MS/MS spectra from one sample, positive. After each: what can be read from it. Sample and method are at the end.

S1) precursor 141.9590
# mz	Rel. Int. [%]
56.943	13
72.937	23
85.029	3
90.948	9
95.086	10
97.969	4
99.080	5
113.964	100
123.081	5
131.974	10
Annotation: Likely iron adduct ion: FeC3H4NO2+. Confidence 0.97. Retention 4.2 min.

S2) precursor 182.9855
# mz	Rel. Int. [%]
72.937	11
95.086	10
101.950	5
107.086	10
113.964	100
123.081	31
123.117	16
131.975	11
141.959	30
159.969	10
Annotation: Likely iron adduct ion: FeC5H7N2O2+. Confidence 0.75. Retention 4.2 min.

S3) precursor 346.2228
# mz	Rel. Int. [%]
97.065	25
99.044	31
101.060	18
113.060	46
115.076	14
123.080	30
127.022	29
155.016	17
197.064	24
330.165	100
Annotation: Ion C17H32NO6+, likely [M+NH4]+ of C17H28O6; structure open. This scan alone may not settle the call. Confidence 0.81. Retention 4.5 min.
Annotated peaks: 115.076 = C6H11O2+; 113.060 = C6H9O2+; 101.060 = C5H9O2+; 99.044 = C5H7O2+; 97.065 = C6H9O+

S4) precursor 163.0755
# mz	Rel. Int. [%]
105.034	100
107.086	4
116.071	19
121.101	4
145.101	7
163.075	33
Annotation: Ion C10H11O2+, likely [M+H]+ of C10H10O2; structure open. Confidence 0.88. Retention 4.3 min.
Structure candidates for C10H10O2 [M+H]+, most likely first: Allyl benzoate, C=CCOC(=O)c1ccccc1 (0.25); Benzoylacetone, CC(=O)CC(=O)c1ccccc1 (0.14); 1-(7-methoxycyclohepta-1,3,4,6-tetraen-1-yl)ethanone, COC1=CC=C=CC=C1C(C)=O (0.06); other (0.55)
Annotated peaks: 163.075 = precursor; 107.086 = C8H11+; 105.034 = C7H5O+

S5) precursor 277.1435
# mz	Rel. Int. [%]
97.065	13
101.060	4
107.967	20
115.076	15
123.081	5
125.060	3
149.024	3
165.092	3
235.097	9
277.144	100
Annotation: Composition C16H21O4+; not identified further. Confidence 0.95. Retention 4.8 min.
Annotated peaks: 277.144 = precursor; 235.097 = C13H15O4+; 165.092 = C10H13O2+; 149.024 = C8H5O3+; 125.060 = C7H9O2+; 115.076 = C6H11O2+; 101.060 = C5H9O2+; 97.065 = C6H9O+

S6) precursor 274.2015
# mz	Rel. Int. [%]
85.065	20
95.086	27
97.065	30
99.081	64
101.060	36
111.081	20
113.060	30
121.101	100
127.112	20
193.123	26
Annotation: Ion C14H28NO4+, likely [M+NH4]+ of C14H24O4; structure open. Confidence 0.82. Retention 4.1 min.
Annotated peaks: 193.123 = C12H17O2+; 127.112 = C8H15O+; 121.101 = C9H13+; 113.060 = C6H9O2+; 111.081 = C7H11O+; 101.060 = C5H9O2+; 99.081 = C6H11O+; 97.065 = C6H9O+; 95.086 = C7H11+; 85.065 = C5H9O+

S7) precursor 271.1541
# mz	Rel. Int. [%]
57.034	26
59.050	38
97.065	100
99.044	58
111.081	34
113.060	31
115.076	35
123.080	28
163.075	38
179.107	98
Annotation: Ion C14H23O5+, likely [M+H]+ of C14H22O5; structure open. Confidence 0.87. Retention 4.0 min.
Annotated peaks: 179.107 = C11H15O2+; 115.076 = C6H11O2+; 113.060 = C6H9O2+; 111.081 = C7H11O+; 99.044 = C5H7O2+; 97.065 = C6H9O+; 59.050 = C3H7O+; 57.034 = C3H5O+

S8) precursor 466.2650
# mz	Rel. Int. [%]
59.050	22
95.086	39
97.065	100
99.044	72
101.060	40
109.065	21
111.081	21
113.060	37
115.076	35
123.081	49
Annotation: Ion C21H40NO10+, likely [M+NH4]+ of C21H36O10; structure open. Confidence 0.75. Retention 3.9 min.
Annotated peaks: 115.076 = C6H11O2+; 113.060 = C6H9O2+; 111.081 = C7H11O+; 109.065 = C7H9O+; 101.060 = C5H9O2+; 99.044 = C5H7O2+; 97.065 = C6H9O+; 95.086 = C7H11+; 59.050 = C3H7O+

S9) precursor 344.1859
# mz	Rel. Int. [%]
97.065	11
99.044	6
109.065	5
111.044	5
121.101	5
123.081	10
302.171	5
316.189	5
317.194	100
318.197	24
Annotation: Composition C20H26NO4+; not identified further. This scan alone may not settle the call. Some main peaks are unassigned, so the spectrum may be mixed. Retention 4.2 min.

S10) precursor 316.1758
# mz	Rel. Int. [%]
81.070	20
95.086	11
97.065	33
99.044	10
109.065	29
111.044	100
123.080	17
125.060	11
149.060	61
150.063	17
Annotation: Ion C15H26NO6+, likely [M+NH4]+ of C15H22O6; structure open. Confidence 0.71. Retention 4.4 min.
Annotated peaks: 149.060 = C9H9O2+; 125.060 = C7H9O2+; 111.044 = C6H7O2+; 109.065 = C7H9O+; 99.044 = C5H7O2+; 97.065 = C6H9O+; 95.086 = C7H11+; 81.070 = C6H9+

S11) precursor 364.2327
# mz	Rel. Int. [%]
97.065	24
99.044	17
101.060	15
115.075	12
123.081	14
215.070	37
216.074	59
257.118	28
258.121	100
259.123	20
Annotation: Ion formula probably C17H34NO7+. Another ion of the same compound would help confirm this. Some main peaks are unassigned, so the spectrum may be mixed. Retention 4.8 min.

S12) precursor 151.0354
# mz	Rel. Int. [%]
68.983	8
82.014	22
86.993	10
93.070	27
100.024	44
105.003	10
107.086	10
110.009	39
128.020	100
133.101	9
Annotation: Likely magnesium adduct ion: MgC5H7N2O2+. Confidence 0.79. Retention 4.3 min.

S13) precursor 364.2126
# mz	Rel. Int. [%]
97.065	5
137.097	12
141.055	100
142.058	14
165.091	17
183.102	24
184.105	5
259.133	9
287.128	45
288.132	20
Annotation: Ion C20H30NO5+, likely [M+NH4]+ of C20H26O5; structure open. Confidence 0.77. Retention 4.6 min.
Annotated peaks: 287.128 = C17H19O4+; 259.133 = C16H19O3+; 183.102 = C10H15O3+; 165.091 = C10H13O2+; 141.055 = C7H9O3+; 137.097 = C9H13O+; 97.065 = C6H9O+

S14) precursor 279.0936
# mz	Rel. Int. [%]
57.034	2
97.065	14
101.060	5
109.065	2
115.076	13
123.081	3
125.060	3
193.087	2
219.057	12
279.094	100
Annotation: Composition C18H16OP+; not identified further. Retention 4.4 min.

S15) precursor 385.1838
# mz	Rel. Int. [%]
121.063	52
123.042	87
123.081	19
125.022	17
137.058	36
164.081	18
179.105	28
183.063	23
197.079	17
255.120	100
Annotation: Ion C17H30NaO8+, likely [M+Na]+ of C17H30O8; structure open. Another ion of the same compound would help confirm this. Confidence 0.90. Retention 4.1 min.
Annotated peaks: 255.120 = C11H20NaO5+; 197.079 = C8H14NaO4+; 183.063 = C7H12NaO4+; 179.105 = C9H16NaO2+; 137.058 = C6H10NaO2+; 125.022 = C4H6NaO3+; 123.042 = C5H8NaO2+; 121.063 = C6H10NaO+

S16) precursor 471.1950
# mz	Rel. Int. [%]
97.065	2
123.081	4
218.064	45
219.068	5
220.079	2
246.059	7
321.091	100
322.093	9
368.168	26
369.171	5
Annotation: Ion C25H31N2O5S+, likely [M+H]+ of C25H30N2O5S; structure open. Confidence 0.84. Retention 4.7 min.
Annotated peaks: 368.168 = C22H26NO2S+; 321.091 = C15H17N2O4S+; 246.059 = C13H12NO2S+; 218.064 = C12H12NOS+

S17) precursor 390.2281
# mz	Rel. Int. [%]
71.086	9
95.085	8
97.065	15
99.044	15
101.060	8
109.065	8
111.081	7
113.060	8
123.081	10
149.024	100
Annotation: Ion C22H32NO5+, likely [M+NH4]+ of C22H28O5; structure open. Confidence 0.84. Retention 4.8 min.
Annotated peaks: 149.024 = C8H5O3+; 113.060 = C6H9O2+; 111.081 = C7H11O+; 109.065 = C7H9O+; 101.060 = C5H9O2+; 99.044 = C5H7O2+; 97.065 = C6H9O+; 95.085 = C7H11+; 71.086 = C5H11+

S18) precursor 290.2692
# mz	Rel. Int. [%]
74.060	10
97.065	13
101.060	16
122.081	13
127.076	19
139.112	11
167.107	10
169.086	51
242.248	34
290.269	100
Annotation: Ion C16H36NO3+, likely [M+H]+ of C16H35NO3; structure open. Confidence 0.84. Retention 4.5 min.
Structure candidates for C16H35NO3 [M+H]+, most likely first: N,N-bis(2-hydroxyethyl)dodecan-1-amine oxide, CCCCCCCCCCCC[N+]([O-])(CCO)CCO (0.21); other (0.79)
Annotated peaks: 290.269 = precursor; 242.248 = C15H32NO+; 139.112 = C9H15O+; 127.076 = C7H11O2+; 122.081 = C4H12NO3+; 101.060 = C5H9O2+; 97.065 = C6H9O+; 74.060 = C3H8NO+

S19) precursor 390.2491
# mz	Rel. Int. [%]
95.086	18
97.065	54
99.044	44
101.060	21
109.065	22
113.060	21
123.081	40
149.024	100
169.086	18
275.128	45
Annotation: Ion formula probably C19H36NO7+. This scan alone may not settle the call. Confidence 0.80. Retention 4.2 min.
Annotated peaks: 169.086 = C9H13O3+; 149.024 = C8H5O3+; 113.060 = C6H9O2+; 109.065 = C7H9O+; 101.060 = C5H9O2+; 99.044 = C5H7O2+; 97.065 = C6H9O+; 95.086 = C7H11+

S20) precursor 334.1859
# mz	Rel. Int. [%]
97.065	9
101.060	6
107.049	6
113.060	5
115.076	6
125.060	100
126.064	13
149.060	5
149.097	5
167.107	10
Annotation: Ion C15H28NO7+, likely [M+NH4]+ of C15H24O7; structure open. Confidence 0.86. Retention 4.5 min.
Annotated peaks: 167.107 = C10H15O2+; 149.097 = C10H13O+; 149.060 = C9H9O2+; 125.060 = C7H9O2+; 115.076 = C6H11O2+; 113.060 = C6H9O2+; 107.049 = C7H7O+; 101.060 = C5H9O2+; 97.065 = C6H9O+

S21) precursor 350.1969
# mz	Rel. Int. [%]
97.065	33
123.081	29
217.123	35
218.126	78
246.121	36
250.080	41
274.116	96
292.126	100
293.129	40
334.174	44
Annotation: Ion formula probably C19H28NO5+. Some main peaks are unassigned, so the spectrum may be mixed. Retention 4.7 min.

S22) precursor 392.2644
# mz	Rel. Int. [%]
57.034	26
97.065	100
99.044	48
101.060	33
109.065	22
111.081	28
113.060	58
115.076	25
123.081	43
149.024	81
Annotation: Ion C19H38NO7+, likely [M+NH4]+ of C19H34O7; structure open. Confidence 0.88. Retention 4.3 min.
Annotated peaks: 149.024 = C8H5O3+; 115.076 = C6H11O2+; 113.060 = C6H9O2+; 111.081 = C7H11O+; 109.065 = C7H9O+; 101.060 = C5H9O2+; 99.044 = C5H7O2+; 97.065 = C6H9O+; 57.034 = C3H5O+

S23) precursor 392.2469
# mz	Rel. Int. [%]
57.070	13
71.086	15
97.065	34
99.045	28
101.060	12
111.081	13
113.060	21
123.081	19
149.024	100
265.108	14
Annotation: Formula candidates: C19H38NO5S+ 0.82. If right, neutral C19H37NO5S, [M+H]+. Under C19H38NO5S+: fragment formulas: 149.024 C8H5O3+, 113.060 C6H9O2+, 111.081 C7H11O+, 101.060 C5H9O2+, 99.045 C5H7O2+, 97.065 C6H9O+, 71.086 C5H11+, 57.070 C4H9+. Retention 4.6 min.

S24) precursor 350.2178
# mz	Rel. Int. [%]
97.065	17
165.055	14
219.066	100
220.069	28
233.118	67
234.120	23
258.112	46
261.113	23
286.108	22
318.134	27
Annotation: Ion formula probably C16H32NO7+. This scan alone may not settle the call. Some main peaks are unassigned, so the spectrum may be mixed. Retention 4.4 min.

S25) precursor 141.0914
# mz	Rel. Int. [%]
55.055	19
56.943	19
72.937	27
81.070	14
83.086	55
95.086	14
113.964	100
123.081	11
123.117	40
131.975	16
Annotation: Ion C8H13O2+, likely [M+H]+ of C8H12O2; structure open. Some main peaks are unassigned, so the spectrum may be mixed. Retention 4.3 min.

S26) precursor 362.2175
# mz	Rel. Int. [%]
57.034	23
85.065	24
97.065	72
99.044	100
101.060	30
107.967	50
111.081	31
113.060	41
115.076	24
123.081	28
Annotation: Ion formula probably C17H32NO7+. Confidence 0.67. Retention 4.8 min.
Annotated peaks: 115.076 = C6H11O2+; 113.060 = C6H9O2+; 111.081 = C7H11O+; 101.060 = C5H9O2+; 99.044 = C5H7O2+; 97.065 = C6H9O+; 85.065 = C5H9O+; 57.034 = C3H5O+

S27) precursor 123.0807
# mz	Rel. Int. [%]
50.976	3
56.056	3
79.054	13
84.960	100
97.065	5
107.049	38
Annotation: Ion formula probably C8H11O+. This scan alone may not settle the call. Some main peaks are unassigned, so the spectrum may be mixed. Retention 4.5 min.

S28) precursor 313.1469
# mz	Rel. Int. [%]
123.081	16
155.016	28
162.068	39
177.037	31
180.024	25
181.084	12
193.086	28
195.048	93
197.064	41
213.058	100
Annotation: Formula candidates: C16H25O4S+ 0.20. Retention 4.3 min.

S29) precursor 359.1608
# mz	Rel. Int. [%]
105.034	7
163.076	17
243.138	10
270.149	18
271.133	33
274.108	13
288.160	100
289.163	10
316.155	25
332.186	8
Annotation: Formula candidates: C19H23N2O5+ 0.71. If right, neutral C19H22N2O5, [M+H]+. Under C19H23N2O5+: fragment formulas: 316.155 C18H22NO4+, 288.160 C17H22NO3+, 274.108 C15H16NO4+, 271.133 C17H19O3+, 270.149 C17H20NO2+, 243.138 C16H19O2+, 163.076 C10H11O2+, 105.034 C7H5O+. Mass differences fit HNCO to 316.155. Retention 4.4 min.

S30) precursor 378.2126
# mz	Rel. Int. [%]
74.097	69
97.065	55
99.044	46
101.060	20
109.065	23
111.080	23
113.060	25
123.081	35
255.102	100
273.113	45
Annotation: Ion formula probably C17H32NO8+. This scan alone may not settle the call. Confidence 0.89. Retention 3.9 min.
Annotated peaks: 113.060 = C6H9O2+; 111.080 = C7H11O+; 109.065 = C7H9O+; 101.060 = C5H9O2+; 99.044 = C5H7O2+; 97.065 = C6H9O+

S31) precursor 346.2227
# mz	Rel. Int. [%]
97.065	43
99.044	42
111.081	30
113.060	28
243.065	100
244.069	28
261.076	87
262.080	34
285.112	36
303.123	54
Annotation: Composition C17H32NO6+; not identified further. This scan alone may not settle the call. Some main peaks are unassigned, so the spectrum may be mixed. Retention 4.9 min.

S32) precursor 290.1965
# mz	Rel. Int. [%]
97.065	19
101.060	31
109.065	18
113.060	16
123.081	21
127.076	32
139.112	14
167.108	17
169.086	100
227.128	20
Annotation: Ion C14H28NO5+, likely [M+NH4]+ of C14H24O5; structure open. Confidence 0.89. Retention 4.7 min.
Annotated peaks: 227.128 = C12H19O4+; 139.112 = C9H15O+; 127.076 = C7H11O2+; 113.060 = C6H9O2+; 109.065 = C7H9O+; 101.060 = C5H9O2+; 97.065 = C6H9O+

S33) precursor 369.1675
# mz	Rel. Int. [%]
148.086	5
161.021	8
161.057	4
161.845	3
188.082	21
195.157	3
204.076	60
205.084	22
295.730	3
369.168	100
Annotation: Ion C20H26NaO5+, likely [M+Na]+ of C20H26O5; structure open. Confidence 0.84. Retention 4.5 min.
Annotated peaks: 369.168 = precursor; 205.084 = C10H14NaO3+; 204.076 = C10H13NaO3+•; 188.082 = C10H13NaO2+•; 161.021 = C7H6NaO3+

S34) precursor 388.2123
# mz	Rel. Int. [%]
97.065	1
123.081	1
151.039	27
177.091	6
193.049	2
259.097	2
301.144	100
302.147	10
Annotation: Ion formula probably C22H30NO5+. Confidence 0.80. Retention 4.7 min.
Annotated peaks: 301.144 = C18H21O4+; 177.091 = C11H13O2+; 151.039 = C8H7O3+

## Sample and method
Organism or sample type: Homo sapiens
Instrument: Q Exactive
Material: tooth crown (enamel and dentin)
Method: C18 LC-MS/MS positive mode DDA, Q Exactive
Treatment: peroxymonosulfate bleaching
Study: phase 3 300 human teeth samples
